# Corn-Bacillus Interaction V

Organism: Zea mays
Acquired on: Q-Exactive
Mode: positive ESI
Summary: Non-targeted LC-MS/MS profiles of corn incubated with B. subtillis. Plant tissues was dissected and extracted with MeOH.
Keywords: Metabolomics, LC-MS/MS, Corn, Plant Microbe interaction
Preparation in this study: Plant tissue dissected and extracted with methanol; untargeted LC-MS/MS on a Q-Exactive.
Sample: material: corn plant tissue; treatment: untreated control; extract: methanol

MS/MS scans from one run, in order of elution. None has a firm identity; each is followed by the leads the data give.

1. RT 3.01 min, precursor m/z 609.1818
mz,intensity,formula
85.0285,24,C4H5O2+
287.0546,11,C15H11O6+
299.0544,68,C16H11O6+
300.0579,14,
311.0543,10,C17H11O6+
313.0696,32,C17H13O6+
315.0492,69,C16H11O7+
316.0533,13,
325.0695,11,C18H13O6+
327.0494,13,C17H11O7+
329.0652,19,C17H13O7+
339.0491,10,C18H11O7+
339.0866,40,C19H15O6+
353.0660,10,C19H13O7+
367.0813,53,C20H15O7+
368.0845,14,
381.0977,12,C21H17O7+
395.0763,100,
396.0798,27,
409.0919,34,
413.0867,49,C21H17O9+
414.0902,15,
427.1023,51,C22H19O9+
428.1058,15,
431.0974,28,C21H19O10+
445.1128,34,C22H21O10+
446.1164,9,
463.1230,14,C22H23O11+
Call: The ion is C28H33O15+. Class: Flavonoids.

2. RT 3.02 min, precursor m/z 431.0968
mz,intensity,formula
283.0599,31,C16H11O5+
287.0541,17,C15H11O6+
297.0760,8,C17H13O5+
299.0545,100,C16H11O6+
300.0583,28,
309.0754,6,C18H13O5+
311.0547,17,C17H11O6+
313.0699,22,C17H13O6+
323.0597,17,
325.0704,23,C18H13O6+
327.0552,9,
329.0652,32,C17H13O7+
330.0746,6,
339.0534,8,
339.0925,21,
340.0898,8,
351.0926,11,
353.0658,18,C19H13O7+ (loss of C2H6O3)
367.0814,29,C20H15O7+ (loss of CH2O2 + H2O)
368.0852,8,
369.0669,7,
379.0811,20,
395.0762,69,C21H15O8+ (loss of 2 H2O)
396.0792,18,
397.0911,30,
413.0863,42,C21H17O9+ (loss of H2O)
414.0924,10,
415.1017,10,
Call: Likely formula C21H18O10 ([M+H]+, ion C21H19O10+). Class: Flavonoids.
Possible structures for C21H18O10 [M+H]+ (probability): Derhamnosylmaysin, CC1OC(c2c(O)cc3oc(-c4ccc(O)c(O)c4)cc(=O)c3c2O)C(O)C(O)C1=O, p=0.12; not listed, p=0.88

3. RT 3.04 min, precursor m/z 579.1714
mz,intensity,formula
85.0285,29,C4H5O2+
129.0546,6,C6H9O3+
271.0598,16,C15H11O5+
283.0597,84,C16H11O5+
284.0633,18,
295.0596,10,C17H11O5+
297.0755,7,C17H13O5+
299.0538,6,
307.0598,10,C18H11O5+
309.0746,14,C18H13O5+
311.0546,9,C17H11O6+
313.0699,21,C17H13O6+
323.0543,7,C18H11O6+
323.0911,24,C19H15O5+
331.0811,16,C17H15O7+
337.0703,12,C19H13O6+
351.0864,31,C20H15O6+
352.0900,9,
353.0636,8,
369.0967,6,C20H17O7+
379.0814,85,
380.0850,23,
397.0919,100,C21H17O8+
398.0951,29,
415.1024,65,C21H19O9+
416.1059,18,
433.1125,26,C21H21O10+
434.1168,7,
Call: [M+H]+ of C27H30O14; probably isovitexin 2''-O-rhamnoside, CC1OC(OC2C(c3c(O)cc4oc(-c5ccc(O)cc5)cc(=O)c4c3O)OC(CO)C(O)C2O)C(O)C(O)C1O or a near isomer.

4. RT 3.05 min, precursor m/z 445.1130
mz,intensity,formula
301.0698,15,C16H13O6+
313.0373,5,
313.0701,100,C17H13O6+
314.0731,22,
325.0702,11,C18H13O6+
327.0918,13,
329.0704,5,
337.0703,13,C19H13O6+
338.0824,6,
339.0533,7,
339.0923,20,
340.0955,6,
341.0656,11,C18H13O7+
343.0815,34,C18H15O7+
344.0911,6,
353.0688,7,
353.1087,21,
354.1117,7,
355.0878,6,
367.0813,14,C20H15O7+ (loss of C2H6O3)
381.0971,30,C21H17O7+ (loss of CH2O2 + H2O)
382.1009,7,
383.0757,21,C20H15O8+ (loss of C2H6O2)
399.1139,5,
409.0920,50,C22H17O8+ (loss of 2 H2O)
410.0956,15,
427.1023,45,C22H19O9+ (loss of H2O)
428.1059,14,
Call: Likely formula C22H20O10 ([M+H]+, ion C22H21O10+). Class: Flavonoids.

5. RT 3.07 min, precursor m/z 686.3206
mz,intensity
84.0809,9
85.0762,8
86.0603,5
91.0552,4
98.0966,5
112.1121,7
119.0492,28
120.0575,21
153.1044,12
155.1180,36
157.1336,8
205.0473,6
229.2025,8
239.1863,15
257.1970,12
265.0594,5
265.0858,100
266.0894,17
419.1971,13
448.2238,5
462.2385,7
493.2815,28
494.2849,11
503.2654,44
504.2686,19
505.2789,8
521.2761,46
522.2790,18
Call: By mass alone: 157.1336 C8H17N2O+, 155.1180 C8H15N2O+, 112.1121 C7H14N+, 85.0762 C4H9N2+, 84.0809 C5H10N+.

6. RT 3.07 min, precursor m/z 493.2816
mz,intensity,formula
84.0808,4,C5H10N+
98.0965,11,C6H12N+
100.0758,5,C5H10NO+
112.1121,7,C7H14N+
113.0724,2,
119.0492,9,C8H7O+
120.0572,6,C8H8O+•
129.1402,5,
155.1181,21,C8H15N2O+
212.1791,4,
214.1948,6,
229.2021,10,C11H25N4O+
251.0703,15,C16H11O3+
252.0777,3,C14H10N3O2+
253.0896,2,
265.0857,32,C17H13O3+
266.0895,7,
269.0837,2,
322.1440,5,C20H20NO3+
332.2862,2,
348.1673,2,
369.0350,3,
387.0388,7,
419.2036,3,
450.2388,6,C26H32N3O4+ (loss of C2H5N)
464.2546,8,C27H34N3O4+ (loss of CH3N)
476.2558,6,C28H34N3O4+ (loss of NH3)
493.2809,100,C28H37N4O4+ (precursor)
Call: [M+H]+ of C28H36N4O4; a weak lead is O=C1C2c3cc(ccc3OC2c2ccc(O)cc2)C2CC(O)=NCCCN1CCCCNCCCN2 or something close to it.
Possible structures for C28H36N4O4 [M+H]+ (probability): O=C1C2c3cc(ccc3OC2c2ccc(O)cc2)C2CC(O)=NCCCN1CCCCNCCCN2, p=0.35; O=C1CC2NCCCNCCCCN(CCCN1)C(=O)C=Cc1ccc(O)c(c1)Oc1ccc2cc1, p=0.12; O=C1CC2NCCCNCCCCN(CCCN1)C(=O)C1c3c(cccc32)OC1c1ccc(O)cc1, p=0.11; O=C1CC2NCCCCNCCCN(CCCN1)C(=O)C1c3cc2ccc3OC1c1ccc(O)cc1, p=0.06; not listed, p=0.36

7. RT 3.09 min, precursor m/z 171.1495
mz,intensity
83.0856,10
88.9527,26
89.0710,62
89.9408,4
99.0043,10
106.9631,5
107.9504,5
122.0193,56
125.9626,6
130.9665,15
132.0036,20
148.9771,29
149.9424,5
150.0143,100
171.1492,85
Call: Ion formula probably C9H19N2O+. This spectrum alone may not be enough to confirm it. Much of the strong signal is not assigned to this ion.

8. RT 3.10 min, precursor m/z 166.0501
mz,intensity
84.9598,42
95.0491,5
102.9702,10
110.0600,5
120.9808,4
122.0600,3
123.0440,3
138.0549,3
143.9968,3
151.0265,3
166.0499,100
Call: Probably not a sample metabolite as such: calcium adduct ion, CaC2H12N3O3+.

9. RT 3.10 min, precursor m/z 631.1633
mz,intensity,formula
85.0291,6,C4H5O2+
117.0916,3,C6H13O2+
130.0509,5,
140.0697,12,
145.0622,5,C8H10NaO+
177.0343,8,
181.0613,17,
194.0469,4,
199.0739,4,C11H12NaO2+
256.0970,10,
322.0764,10,
335.0576,15,C10H16NaO11+
336.0638,4,
347.0581,4,C11H16NaO11+
363.0556,13,C13H15O12+
364.0537,3,
365.0643,3,
393.0629,4,C12H18NaO13+
395.0803,11,C12H20NaO13+
449.0848,18,C22H18NaO9+
450.0940,5,
453.0837,10,C14H22NaO15+
467.0939,47,C22H20NaO10+
468.1067,15,
485.1109,5,
613.1625,13,
614.1652,5,
631.1628,100,C28H32NaO15+ (precursor)
Call: [M+Na]+ of C28H32O15; a weak lead is COc1cc(-c2cc(=O)c3c(O)c(C4OC(CO)C(O)C(O)C4OC4OC(C)C(O)C(O)C4O)c(O)cc3o2)ccc1O or something close to it. Class: Flavonoids.

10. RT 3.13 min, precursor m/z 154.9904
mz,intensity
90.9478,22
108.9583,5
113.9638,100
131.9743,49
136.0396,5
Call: Reads as inorganic or metal-containing ion.

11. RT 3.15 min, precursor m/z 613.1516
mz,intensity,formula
85.0285,11,C4H5O2+
300.0577,6,
301.0602,5,
335.0523,15,C17H12NaO6+
336.0582,9,
347.0528,44,C18H12NaO6+
348.0562,11,
363.0480,16,C18H12NaO7+
364.0541,9,C18H13NaO7+•
365.0630,23,C18H14NaO7+
366.0669,5,
393.0573,9,C19H14NaO8+
395.0739,12,C19H16NaO8+
396.0803,8,C19H17NaO8+•
397.0822,8,
398.0839,10,
414.0986,5,
415.0927,7,
416.0943,9,
433.1026,5,
434.1060,9,C17H22O13+•
449.0845,26,C22H18NaO9+
450.0875,6,
467.0947,74,C22H20NaO10+
468.0980,21,
469.1035,5,
511.1217,9,
613.1530,100,C28H30NaO14+ (precursor)
Call: Likely formula C28H30O14 ([M+Na]+, ion C28H30NaO14+).

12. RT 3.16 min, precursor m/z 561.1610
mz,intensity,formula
85.0286,36,C4H5O2+
283.0599,97,C16H11O5+
295.0595,39,C17H11O5+
307.0599,54,C18H11O5+
309.0740,29,
313.0700,26,C17H13O6+
321.0754,21,C19H13O5+
323.0966,23,C12H19O10+
325.0699,53,C18H13O6+
337.0703,73,C19H13O6+
349.0719,36,C20H13O6+
351.0865,43,C20H15O6+
353.0649,28,C19H13O7+
375.0866,37,
379.0813,100,C21H15O7+
380.0848,24,
387.0865,28,
393.0979,24,C22H17O7+
397.0922,94,C21H17O8+
398.0954,21,
405.0970,63,
415.1032,51,C21H19O9+
463.1007,22,C25H19O9+ (loss of C2H10O4)
481.1127,44,C25H21O10+ (loss of C2H8O3)
489.1185,30,C27H21O9+ (loss of H8O4)
507.1280,59,C27H23O10+ (loss of 3 H2O)
525.1393,48,C27H25O11+ (loss of 2 H2O)
526.1434,21,
Call: [M+H]+ of C27H28O13; probably cassiaoccidentalin A, CC1OC(c2c(O)cc3oc(-c4ccc(O)cc4)cc(=O)c3c2O)C(OC2OC(C)C(O)C(O)C2O)C(=O)C1O or a near isomer. Class: Flavonoids.

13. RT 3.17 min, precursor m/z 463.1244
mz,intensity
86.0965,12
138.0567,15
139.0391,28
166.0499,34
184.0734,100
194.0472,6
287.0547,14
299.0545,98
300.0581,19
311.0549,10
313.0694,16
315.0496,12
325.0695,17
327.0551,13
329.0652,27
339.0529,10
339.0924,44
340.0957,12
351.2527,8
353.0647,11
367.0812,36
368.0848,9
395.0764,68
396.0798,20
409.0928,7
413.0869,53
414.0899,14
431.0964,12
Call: By mass alone: 139.0391 C7H7O3+, 86.0965 C5H12N+.

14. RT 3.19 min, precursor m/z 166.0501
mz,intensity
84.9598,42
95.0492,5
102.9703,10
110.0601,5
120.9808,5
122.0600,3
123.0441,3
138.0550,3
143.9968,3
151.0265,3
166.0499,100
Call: Probably not a sample metabolite as such: calcium adduct ion, CaC2H12N3O3+.

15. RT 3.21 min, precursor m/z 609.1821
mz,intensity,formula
85.0286,30,C4H5O2+
129.0546,8,C6H9O3+
287.0544,14,C15H11O6+
299.0545,83,C16H11O6+
300.0579,16,
311.0546,10,C17H11O6+
313.0698,9,C17H13O6+
315.0490,11,C16H11O7+
323.0544,9,C18H11O6+
325.0701,12,C18H13O6+
327.0494,8,C17H11O7+
329.0652,27,C17H13O7+
330.0683,6,
339.0494,7,C18H11O7+
339.0864,43,C19H15O6+
340.0901,10,
353.0654,10,C19H13O7+
367.0814,39,C20H15O7+
368.0850,10,
369.0583,7,
385.0920,6,C20H17O8+
395.0763,100,
396.0800,27,
413.0870,92,C21H17O9+
414.0904,25,
431.0975,79,C21H19O10+
432.1010,24,
463.1225,6,C22H23O11+
Call: Likely formula C28H32O15 ([M+H]+, ion C28H33O15+).

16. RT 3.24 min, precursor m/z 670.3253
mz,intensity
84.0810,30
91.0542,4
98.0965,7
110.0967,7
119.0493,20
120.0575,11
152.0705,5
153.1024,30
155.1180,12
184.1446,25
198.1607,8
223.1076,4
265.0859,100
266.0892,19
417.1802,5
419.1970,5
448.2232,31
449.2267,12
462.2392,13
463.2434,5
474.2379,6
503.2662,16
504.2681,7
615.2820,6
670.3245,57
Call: By mass alone: 155.1180 C8H15N2O+, 153.1024 C8H13N2O+, 110.0967 C7H12N+, 98.0965 C6H12N+, 84.0810 C5H10N+.

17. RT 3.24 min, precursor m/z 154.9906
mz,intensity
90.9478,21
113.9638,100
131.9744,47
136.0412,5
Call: Reads as inorganic or metal-containing ion.

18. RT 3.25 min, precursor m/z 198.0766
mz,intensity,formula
88.9687,8,
100.0757,15,C5H10NO+ (loss of C4H2O3)
106.9933,6,
122.0603,8,C7H8NO+ (loss of C2H4O3)
123.0443,9,C7H7O2+ (loss of C2H5NO2)
125.0026,12,
128.9509,31,
135.9472,11,
140.0708,100,C7H10NO2+ (loss of C2H2O2)
141.0745,10,
146.9615,21,
151.0589,5,
153.9560,7,
158.0032,6,
158.9615,13,
176.9743,4,
198.0767,12,C9H12NO4+ (precursor)
Call: Ion formula probably C9H12NO4+. This spectrum alone may not be enough to confirm it.
Possible structures for C9H11NO4 [M+H]+ (probability): 2-hydroxy-N-(2-hydroxy-4-methoxyphenyl)acetamide, COc1ccc(NC(=O)CO)c(O)c1, p=0.11; not listed, p=0.89

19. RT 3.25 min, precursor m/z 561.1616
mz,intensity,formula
85.0286,70,C4H5O2+
103.0402,45,
127.0391,55,C6H7O3+
145.0497,58,C6H9O4+
163.0605,75,C6H11O5+
203.1794,29,C15H23+
283.0591,47,C16H11O5+
295.0602,54,C17H11O5+
307.0650,63,C11H15O10+
307.1068,42,
321.0762,38,C19H13O5+
325.0703,69,C18H13O6+
337.0704,56,C19H13O6+
349.0717,54,C20H13O6+
351.0858,35,C20H15O6+
375.0860,54,
379.0813,61,C21H15O7+
387.0849,35,
397.0919,42,C21H17O8+
405.0979,67,
439.1111,31,
463.1019,36,C25H19O9+ (loss of C2H10O4)
481.1125,100,C25H21O10+ (loss of C2H8O3)
482.1152,33,
489.1157,29,
507.1291,71,C27H23O10+ (loss of 3 H2O)
508.1362,30,C27H24O10+•
525.1388,50,C27H25O11+ (loss of 2 H2O)
Call: Ion formula probably C27H29O13+.
